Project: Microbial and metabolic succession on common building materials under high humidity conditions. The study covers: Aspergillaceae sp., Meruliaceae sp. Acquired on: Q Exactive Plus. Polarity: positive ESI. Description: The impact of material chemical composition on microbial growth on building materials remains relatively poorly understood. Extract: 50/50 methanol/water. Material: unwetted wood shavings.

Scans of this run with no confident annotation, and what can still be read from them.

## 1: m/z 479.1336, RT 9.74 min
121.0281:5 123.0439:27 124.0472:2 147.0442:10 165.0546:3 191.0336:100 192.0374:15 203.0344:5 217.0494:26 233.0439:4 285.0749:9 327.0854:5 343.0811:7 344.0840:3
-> Small ions: 123.0439 C7H7O2+.

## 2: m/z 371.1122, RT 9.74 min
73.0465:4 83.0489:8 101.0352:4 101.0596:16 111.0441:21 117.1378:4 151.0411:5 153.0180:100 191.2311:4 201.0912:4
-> Best ion formula, uncertain: C20H19O7+. A better scan would help confirm this.
Peak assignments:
  83.0489 C5H7O+
  101.0596 C5H9O2+
  111.0441 C6H7O2+
  153.0180 C7H5O4+
  201.0912 C13H13O2+ loss of C7H6O5

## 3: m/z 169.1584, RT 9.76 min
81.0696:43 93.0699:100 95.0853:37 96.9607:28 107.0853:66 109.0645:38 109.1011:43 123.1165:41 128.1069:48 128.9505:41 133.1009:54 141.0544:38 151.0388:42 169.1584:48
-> C11H21O+; most likely C11H20O as [M+H]+. No structure assigned. Some main peaks are unassigned, so the spectrum may be mixed.

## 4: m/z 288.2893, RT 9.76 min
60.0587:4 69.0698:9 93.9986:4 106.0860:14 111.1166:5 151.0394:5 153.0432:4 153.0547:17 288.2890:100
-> Best ion formula, uncertain: C17H38NO2+.

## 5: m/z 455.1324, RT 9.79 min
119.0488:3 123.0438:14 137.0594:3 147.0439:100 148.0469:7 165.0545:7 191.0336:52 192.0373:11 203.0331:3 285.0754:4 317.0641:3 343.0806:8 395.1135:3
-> Best ion formula, uncertain: C22H24NaO9+. This ion alone may not settle the call.
Peak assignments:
  123.0438 C7H7O2+
  147.0439 C9H7O2+
  165.0545 C9H9O3+
  191.0336 C10H7O4+
  343.0806 C18H15O7+ loss of C4H9NaO2

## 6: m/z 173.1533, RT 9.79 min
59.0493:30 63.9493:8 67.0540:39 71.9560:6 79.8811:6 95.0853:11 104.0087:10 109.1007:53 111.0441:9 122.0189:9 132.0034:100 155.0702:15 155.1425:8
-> C10H21O2+; most likely C10H20O2 as [M+H]+. No structure assigned.
Peak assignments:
  59.0493 C3H7O+ loss of C7H14O
  67.0540 C5H7+ loss of C5H14O2
  95.0853 C7H11+ loss of C3H10O2
  109.1007 C8H13+ loss of C2H8O2
  155.1425 C10H19O+ loss of H2O

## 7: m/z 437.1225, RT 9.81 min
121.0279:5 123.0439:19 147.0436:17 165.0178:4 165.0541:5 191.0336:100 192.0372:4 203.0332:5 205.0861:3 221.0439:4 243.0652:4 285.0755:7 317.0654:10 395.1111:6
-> C24H21O8+; most likely C24H20O8 as [M+H]+. No structure assigned. Likely class: Flavonoids.
Ranked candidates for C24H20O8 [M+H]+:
  30% O=C1CC(c2ccc(O)cc2)c2c(cc(O)c3c2OC(c2ccc(O)c(O)c2)C(O)C3)O1
  9% O=C1CC(c2ccc(O)cc2)c2c(O)cc3c(c2O1)CC(O)C(c1ccc(O)c(O)c1)O3 (in silico)
  61% other
Peak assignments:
  121.0279 C7H5O2+
  123.0439 C7H7O2+
  147.0436 C9H7O2+
  165.0178 C8H5O4+
  165.0541 C9H9O3+
  191.0336 C10H7O4+
  203.0332 C11H7O4+
  285.0755 C16H13O5+ loss of C8H8O3
  317.0654 C16H13O7+ loss of C8H8O
  395.1111 C22H19O7+ loss of C2H2O

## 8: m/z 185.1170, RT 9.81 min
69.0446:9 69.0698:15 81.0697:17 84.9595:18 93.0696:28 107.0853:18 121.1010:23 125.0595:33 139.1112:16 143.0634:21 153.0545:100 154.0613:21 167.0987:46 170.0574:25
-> Best ion formula, uncertain: C10H17O3+. A better scan would help confirm this. Some main peaks are unassigned, so the spectrum may be mixed.

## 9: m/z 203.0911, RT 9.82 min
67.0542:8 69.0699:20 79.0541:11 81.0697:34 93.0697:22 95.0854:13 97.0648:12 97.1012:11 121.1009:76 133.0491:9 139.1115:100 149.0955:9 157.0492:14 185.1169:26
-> C9H15O5+; most likely C9H14O5 as [M+H]+. No structure assigned.

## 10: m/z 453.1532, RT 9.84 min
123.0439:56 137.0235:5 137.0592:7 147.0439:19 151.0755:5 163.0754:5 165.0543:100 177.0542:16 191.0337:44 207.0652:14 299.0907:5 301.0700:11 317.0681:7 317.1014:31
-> Candidate ion formulas, none certain: C25H25O8+, score 0.78. If C25H25O8+: fragment formulas: 317.1014 C17H17O6+, 301.0700 C16H13O6+, 299.0907 C17H15O5+, 207.0652 C11H11O4+, 191.0337 C10H7O4+, 177.0542 C10H9O3+, 165.0543 C9H9O3+, 163.0754 C10H11O2+, 151.0755 C9H11O2+, 147.0439 C9H7O2+, 137.0592 C8H9O2+, 137.0235 C7H5O3+, 123.0439 C7H7O2+.

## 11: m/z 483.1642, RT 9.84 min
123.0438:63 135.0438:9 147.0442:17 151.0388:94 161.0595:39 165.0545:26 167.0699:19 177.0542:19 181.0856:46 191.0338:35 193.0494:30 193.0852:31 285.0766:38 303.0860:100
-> C26H27O9+; most likely C26H26O9 as [M+H]+. No structure assigned. Likely class: Flavonoids.
Peak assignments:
  123.0438 C7H7O2+
  135.0438 C8H7O2+
  147.0442 C9H7O2+
  151.0388 C8H7O3+
  161.0595 C10H9O2+
  165.0545 C9H9O3+
  167.0699 C9H11O3+
  177.0542 C10H9O3+
  181.0856 C10H13O3+
  191.0338 C10H7O4+
  193.0494 C10H9O4+
  193.0852 C11H13O3+
  303.0860 C16H15O6+ loss of C10H12O3

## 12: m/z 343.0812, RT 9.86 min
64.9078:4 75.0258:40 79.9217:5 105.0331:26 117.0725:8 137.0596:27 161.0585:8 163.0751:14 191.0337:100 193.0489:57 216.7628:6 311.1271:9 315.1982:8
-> Best ion formula, uncertain: C18H15O7+.
Ranked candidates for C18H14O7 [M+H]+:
  14% COc1cc(C2CC(=O)Oc3cc4c(cc32)OCO4)cc2c1OCO2
  86% other
Peak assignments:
  105.0331 C7H5O+
  137.0596 C8H9O2+
  161.0585 C10H9O2+ loss of C8H6O5
  163.0751 C10H11O2+ loss of C8H4O5
  191.0337 C10H7O4+ loss of C8H8O3
  193.0489 C10H9O4+ loss of C8H6O3

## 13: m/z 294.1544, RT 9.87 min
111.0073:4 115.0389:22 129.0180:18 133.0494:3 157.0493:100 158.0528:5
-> Likely Triethyl citrate, CCOC(=O)CC(O)(CC(=O)OCC)C(=O)OCC (C12H20O7, [M+NH4]+). Likely class: Carboxylic acids and derivatives.
Ranked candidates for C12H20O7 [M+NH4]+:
  88% Triethyl citrate, CCOC(=O)CC(O)(CC(=O)OCC)C(=O)OCC
  12% other
Peak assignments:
  111.0073 C5H3O3+ loss of C7H21NO4
  115.0389 C5H7O3+ loss of C7H17NO4
  129.0180 C5H5O4+ loss of C7H19NO3
  157.0493 C7H9O4+ loss of C5H15NO3

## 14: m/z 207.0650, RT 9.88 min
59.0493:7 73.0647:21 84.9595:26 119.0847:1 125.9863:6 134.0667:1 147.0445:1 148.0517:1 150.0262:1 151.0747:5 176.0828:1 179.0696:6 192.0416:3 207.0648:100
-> C11H11O4+; most likely C11H10O4 as [M+H]+. No structure assigned.

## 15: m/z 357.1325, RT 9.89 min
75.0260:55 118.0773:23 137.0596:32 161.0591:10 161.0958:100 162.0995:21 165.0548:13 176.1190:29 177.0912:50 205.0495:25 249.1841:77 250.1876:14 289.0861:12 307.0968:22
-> C20H21O6+; most likely C20H20O6 as [M+H]+. No structure assigned.
Ranked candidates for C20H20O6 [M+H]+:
  22% Balanophonin, COc1cc(C2Oc3c(OC)cc(C=CC=O)cc3C2CO)ccc1O
  4% Acutissimalignan b, COc1cc(C=C2C(=O)OCC2Cc2ccc(O)c(OC)c2)ccc1O
  3% Conidendrin, COc1cc(C2c3cc(O)c(OC)cc3CC3C(=O)OCC32)ccc1O
  3% COc1cc2c(cc1O)-c1c(OC)cc(C=CC=O)cc1C(CO)C2O
  68% other
Peak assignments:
  118.0773 C9H10+•
  137.0596 C8H9O2+
  161.0591 C10H9O2+ loss of C10H12O4
  161.0958 C11H13O+ loss of C9H8O5
  165.0548 C9H9O3+ loss of C11H12O3
  176.1190 C12H16O+•
  177.0912 C11H13O2+ loss of C9H8O4
  205.0495 C11H9O4+ loss of C9H12O2
  289.0861 C19H13O3+ loss of CH8O3
  307.0968 C19H15O4+ loss of CH6O2
